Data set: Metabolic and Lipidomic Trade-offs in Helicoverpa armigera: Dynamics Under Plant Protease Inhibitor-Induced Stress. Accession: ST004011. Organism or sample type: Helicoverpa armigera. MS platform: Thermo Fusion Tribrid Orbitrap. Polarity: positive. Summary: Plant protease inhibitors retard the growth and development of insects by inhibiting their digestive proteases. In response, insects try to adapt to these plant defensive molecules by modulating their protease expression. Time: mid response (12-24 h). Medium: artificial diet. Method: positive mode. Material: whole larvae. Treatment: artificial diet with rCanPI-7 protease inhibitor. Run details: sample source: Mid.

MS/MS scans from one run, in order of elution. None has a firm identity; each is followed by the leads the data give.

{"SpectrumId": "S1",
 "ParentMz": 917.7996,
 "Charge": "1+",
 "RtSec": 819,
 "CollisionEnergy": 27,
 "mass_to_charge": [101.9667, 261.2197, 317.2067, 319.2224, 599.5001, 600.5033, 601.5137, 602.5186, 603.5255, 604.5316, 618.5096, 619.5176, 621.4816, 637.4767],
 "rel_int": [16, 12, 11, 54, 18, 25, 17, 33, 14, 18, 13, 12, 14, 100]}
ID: Composition C57H106NO7+; not identified further. Class: Glycerolipids. The selected precursor is its M+1 isotope peak. The spectrum may be mixed.

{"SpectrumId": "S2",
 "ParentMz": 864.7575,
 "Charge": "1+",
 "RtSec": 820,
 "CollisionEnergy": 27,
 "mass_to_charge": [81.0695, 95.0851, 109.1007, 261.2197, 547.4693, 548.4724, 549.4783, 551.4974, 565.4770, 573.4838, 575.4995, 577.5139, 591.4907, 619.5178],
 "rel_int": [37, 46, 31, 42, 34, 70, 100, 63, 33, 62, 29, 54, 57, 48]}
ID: Ion formula probably C53H102NO7+. This scan alone may not settle the call.
Peaks: 81.0695: C6H9+; 95.0851: C7H11+; 109.1007: C8H13+; 261.2197: C18H29O+; 547.4693: C35H63O4+; 551.4974: C35H67O4+; 565.4770: C35H65O5+; 575.4995: C37H67O4+; 577.5139: C37H69O4+; 591.4907: C37H67O5+

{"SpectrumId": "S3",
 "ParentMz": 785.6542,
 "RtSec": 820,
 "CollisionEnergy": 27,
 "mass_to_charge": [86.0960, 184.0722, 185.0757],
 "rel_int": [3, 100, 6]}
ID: Likely the lipid SM 40:2;O2 (C45H89N2O6P, [M+H]+).
Peaks: 184.0722: C5H15NO4P+
